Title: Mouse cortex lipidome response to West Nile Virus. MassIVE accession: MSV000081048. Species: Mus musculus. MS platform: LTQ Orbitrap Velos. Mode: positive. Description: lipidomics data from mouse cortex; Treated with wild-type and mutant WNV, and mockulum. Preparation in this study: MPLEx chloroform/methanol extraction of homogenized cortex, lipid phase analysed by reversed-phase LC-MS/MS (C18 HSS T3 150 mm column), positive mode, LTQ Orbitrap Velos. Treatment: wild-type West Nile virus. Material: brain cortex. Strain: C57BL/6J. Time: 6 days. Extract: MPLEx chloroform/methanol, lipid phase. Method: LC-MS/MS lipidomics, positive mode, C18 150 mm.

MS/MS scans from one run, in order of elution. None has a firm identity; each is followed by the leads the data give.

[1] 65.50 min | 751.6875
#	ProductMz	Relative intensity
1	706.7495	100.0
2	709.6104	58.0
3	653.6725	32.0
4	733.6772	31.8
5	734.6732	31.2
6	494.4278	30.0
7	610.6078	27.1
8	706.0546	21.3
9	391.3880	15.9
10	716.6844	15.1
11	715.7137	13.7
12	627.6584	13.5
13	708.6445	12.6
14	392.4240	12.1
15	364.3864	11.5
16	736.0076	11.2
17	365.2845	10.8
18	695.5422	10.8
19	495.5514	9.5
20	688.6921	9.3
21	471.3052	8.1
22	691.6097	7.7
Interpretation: Best ion formula, uncertain: C46H91N2O5+.

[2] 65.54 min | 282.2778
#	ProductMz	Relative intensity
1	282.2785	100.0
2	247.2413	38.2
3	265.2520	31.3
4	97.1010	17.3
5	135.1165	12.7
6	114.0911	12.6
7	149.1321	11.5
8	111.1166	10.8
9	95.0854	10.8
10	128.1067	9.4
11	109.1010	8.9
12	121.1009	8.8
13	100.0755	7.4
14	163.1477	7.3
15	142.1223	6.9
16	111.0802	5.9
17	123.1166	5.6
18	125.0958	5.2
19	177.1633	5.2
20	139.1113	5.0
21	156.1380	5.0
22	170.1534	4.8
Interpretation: A weak lead: FA 18:1 amide, C18H35NO, [M+H]+.
Peaks:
  m/z 95.0854 C7H11+
  m/z 97.1010 C7H13+
  m/z 100.0755 C5H10NO+
  m/z 109.1010 C8H13+
  m/z 111.0802 C7H11O+
  m/z 111.1166 C8H15+
  m/z 114.0911 C6H12NO+
  m/z 121.1009 C9H13+
  m/z 123.1166 C9H15+
  m/z 125.0958 C8H13O+
  m/z 128.1067 C7H14NO+
  m/z 135.1165 C10H15+
  m/z 139.1113 C9H15O+
  m/z 142.1223 C8H16NO+
  m/z 149.1321 C11H17+
  m/z 156.1380 C9H18NO+
  m/z 170.1534 C10H20NO+
  m/z 247.2413 C18H31+
  m/z 265.2520 C18H33O+
  m/z 282.2785 C18H36NO+ precursor

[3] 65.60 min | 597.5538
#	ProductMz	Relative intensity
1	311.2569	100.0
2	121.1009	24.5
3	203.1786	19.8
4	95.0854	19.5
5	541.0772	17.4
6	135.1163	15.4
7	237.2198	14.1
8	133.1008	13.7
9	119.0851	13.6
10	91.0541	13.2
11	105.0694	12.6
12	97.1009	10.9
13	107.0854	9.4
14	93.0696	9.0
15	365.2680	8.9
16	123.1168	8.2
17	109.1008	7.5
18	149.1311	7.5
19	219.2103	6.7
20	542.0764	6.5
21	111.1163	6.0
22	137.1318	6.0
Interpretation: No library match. No formula scored well. Small ions: 137.1318 C10H17+, 135.1163 C10H15+, 133.1008 C10H13+, 123.1168 C9H15+, 121.1009 C9H13+, 119.0851 C9H11+, 111.1163 C8H15+, 109.1008 C8H13+, 107.0854 C8H11+, 105.0694 C8H9+, 97.1009 C7H13+, 95.0854 C7H11+, 93.0696 C7H9+, 91.0541 C7H7+.

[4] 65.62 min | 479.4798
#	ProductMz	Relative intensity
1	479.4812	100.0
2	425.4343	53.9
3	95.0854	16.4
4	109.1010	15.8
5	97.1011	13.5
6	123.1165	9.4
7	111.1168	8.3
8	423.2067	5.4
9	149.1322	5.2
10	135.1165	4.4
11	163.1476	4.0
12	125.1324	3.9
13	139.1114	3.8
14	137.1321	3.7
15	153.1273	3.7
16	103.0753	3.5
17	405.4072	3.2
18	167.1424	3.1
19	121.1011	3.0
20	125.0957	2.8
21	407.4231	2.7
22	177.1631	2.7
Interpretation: Best ion formula, uncertain: C32H63O2+.
Peaks:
  m/z 95.0854 C7H11+
  m/z 97.1011 C7H13+
  m/z 103.0753 C5H11O2+
  m/z 109.1010 C8H13+
  m/z 111.1168 C8H15+
  m/z 121.1011 C9H13+
  m/z 123.1165 C9H15+
  m/z 125.0957 C8H13O+
  m/z 125.1324 C9H17+
  m/z 135.1165 C10H15+
  m/z 137.1321 C10H17+
  m/z 139.1114 C9H15O+
  m/z 149.1322 C11H17+
  m/z 153.1273 C10H17O+
  m/z 163.1476 C12H19+
  m/z 167.1424 C11H19O+
  m/z 177.1631 C13H21+
  m/z 405.4072 C28H53O+
  m/z 407.4231 C28H55O+
  m/z 425.4343 C28H57O2+
  m/z 479.4812 C32H63O2+ precursor

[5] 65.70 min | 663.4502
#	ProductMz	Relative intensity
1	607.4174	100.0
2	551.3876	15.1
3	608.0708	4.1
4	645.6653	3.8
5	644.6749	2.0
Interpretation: Composition C42H64O4P+; not identified further. A better scan would help confirm this. Much of the strong signal is not assigned to this ion.

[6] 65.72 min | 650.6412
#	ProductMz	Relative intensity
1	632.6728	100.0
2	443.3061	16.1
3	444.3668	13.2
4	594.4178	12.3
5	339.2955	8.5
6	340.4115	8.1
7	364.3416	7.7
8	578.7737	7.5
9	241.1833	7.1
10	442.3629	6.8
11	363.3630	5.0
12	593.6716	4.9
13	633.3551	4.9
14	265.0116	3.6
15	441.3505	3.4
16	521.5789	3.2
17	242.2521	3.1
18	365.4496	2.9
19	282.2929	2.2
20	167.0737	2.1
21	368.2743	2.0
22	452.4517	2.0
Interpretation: Best ion formula, uncertain: C42H84NO3+.

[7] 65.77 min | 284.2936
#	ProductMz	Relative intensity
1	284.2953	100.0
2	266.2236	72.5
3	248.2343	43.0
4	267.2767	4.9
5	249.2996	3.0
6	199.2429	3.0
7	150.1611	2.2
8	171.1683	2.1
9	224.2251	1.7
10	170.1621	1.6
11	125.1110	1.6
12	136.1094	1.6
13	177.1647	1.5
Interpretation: Best ion formula, uncertain: C18H38NO+.

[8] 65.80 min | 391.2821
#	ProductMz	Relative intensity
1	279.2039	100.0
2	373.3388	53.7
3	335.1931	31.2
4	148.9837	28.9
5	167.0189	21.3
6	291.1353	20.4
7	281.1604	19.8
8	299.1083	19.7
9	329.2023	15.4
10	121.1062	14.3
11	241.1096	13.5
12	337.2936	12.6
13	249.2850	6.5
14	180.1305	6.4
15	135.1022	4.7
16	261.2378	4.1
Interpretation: Best ion formula, uncertain: C24H39O4+. A better scan would help confirm this.

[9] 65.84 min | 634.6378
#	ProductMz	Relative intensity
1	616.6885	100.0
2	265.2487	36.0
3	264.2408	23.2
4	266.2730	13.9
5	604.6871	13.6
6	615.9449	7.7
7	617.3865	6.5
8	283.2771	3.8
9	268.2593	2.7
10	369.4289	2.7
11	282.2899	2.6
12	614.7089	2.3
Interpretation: Reads as inorganic or metal-containing ion. A better scan would help confirm this.

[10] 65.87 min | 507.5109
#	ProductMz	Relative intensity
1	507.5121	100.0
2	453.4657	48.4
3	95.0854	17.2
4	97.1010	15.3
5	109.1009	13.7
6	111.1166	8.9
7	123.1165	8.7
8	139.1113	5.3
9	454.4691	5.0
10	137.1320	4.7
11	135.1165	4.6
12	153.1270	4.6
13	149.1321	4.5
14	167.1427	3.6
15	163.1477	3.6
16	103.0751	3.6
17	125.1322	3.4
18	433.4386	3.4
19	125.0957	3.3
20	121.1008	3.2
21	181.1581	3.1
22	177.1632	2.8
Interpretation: Best ion formula, uncertain: C34H67O2+.
Peaks:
  m/z 95.0854 C7H11+
  m/z 97.1010 C7H13+
  m/z 103.0751 C5H11O2+
  m/z 109.1009 C8H13+
  m/z 111.1166 C8H15+
  m/z 121.1008 C9H13+
  m/z 123.1165 C9H15+
  m/z 125.0957 C8H13O+
  m/z 125.1322 C9H17+
  m/z 135.1165 C10H15+
  m/z 137.1320 C10H17+
  m/z 139.1113 C9H15O+
  m/z 149.1321 C11H17+
  m/z 153.1270 C10H17O+
  m/z 163.1477 C12H19+
  m/z 167.1427 C11H19O+
  m/z 177.1632 C13H21+
  m/z 181.1581 C12H21O+
  m/z 433.4386 C30H57O+
  m/z 453.4657 C30H61O2+
  m/z 507.5121 C34H67O2+ precursor

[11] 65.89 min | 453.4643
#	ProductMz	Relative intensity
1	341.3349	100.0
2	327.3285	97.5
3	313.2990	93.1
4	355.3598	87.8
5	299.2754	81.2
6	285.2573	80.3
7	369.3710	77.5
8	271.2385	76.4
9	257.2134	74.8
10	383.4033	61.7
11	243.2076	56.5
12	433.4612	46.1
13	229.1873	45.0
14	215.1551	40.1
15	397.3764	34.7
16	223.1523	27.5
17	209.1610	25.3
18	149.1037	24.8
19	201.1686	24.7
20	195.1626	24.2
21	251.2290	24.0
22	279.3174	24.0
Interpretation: Best ion formula, uncertain: C30H61O2+. Much of the strong signal is not assigned to this ion.

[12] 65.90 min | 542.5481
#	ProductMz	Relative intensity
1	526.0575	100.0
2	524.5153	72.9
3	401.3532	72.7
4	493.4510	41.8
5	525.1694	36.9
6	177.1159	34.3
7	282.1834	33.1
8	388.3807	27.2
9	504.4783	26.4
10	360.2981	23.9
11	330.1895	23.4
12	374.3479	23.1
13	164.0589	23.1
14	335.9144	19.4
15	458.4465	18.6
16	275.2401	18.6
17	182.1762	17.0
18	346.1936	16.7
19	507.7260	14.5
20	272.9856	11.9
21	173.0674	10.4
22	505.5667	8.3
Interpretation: Best ion formula, uncertain: C34H72NO3+. A better scan would help confirm this.

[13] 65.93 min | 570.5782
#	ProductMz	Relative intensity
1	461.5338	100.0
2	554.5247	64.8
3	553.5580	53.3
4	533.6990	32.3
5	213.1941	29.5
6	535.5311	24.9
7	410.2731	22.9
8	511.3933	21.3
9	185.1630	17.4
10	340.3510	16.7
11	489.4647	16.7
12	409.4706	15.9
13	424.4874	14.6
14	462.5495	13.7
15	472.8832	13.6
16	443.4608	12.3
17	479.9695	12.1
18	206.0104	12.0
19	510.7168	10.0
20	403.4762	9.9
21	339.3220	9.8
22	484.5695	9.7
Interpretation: Best ion formula, uncertain: C36H76NO3+. Much of the strong signal is not assigned to this ion.

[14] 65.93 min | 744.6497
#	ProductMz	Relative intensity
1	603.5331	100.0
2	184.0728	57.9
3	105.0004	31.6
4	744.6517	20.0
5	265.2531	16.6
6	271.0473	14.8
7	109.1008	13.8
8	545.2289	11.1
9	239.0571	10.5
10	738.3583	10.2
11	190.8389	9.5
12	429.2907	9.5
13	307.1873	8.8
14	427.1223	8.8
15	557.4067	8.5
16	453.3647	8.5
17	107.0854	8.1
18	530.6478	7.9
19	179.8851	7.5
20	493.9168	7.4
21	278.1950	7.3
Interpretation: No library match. No formula scored well. Small ions: 109.1008 C8H13+, 107.0854 C8H11+.

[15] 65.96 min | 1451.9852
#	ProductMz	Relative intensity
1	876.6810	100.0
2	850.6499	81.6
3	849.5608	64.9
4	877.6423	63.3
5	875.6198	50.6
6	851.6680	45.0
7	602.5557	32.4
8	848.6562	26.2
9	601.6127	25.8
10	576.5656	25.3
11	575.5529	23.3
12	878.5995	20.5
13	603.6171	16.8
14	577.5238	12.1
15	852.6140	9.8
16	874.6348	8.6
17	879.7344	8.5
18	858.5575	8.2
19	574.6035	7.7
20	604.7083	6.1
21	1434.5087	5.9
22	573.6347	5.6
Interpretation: Best ion formula, uncertain: C81H145O17P2+. Another ion of the same compound would help confirm this. Much of the strong signal is not assigned to this ion.
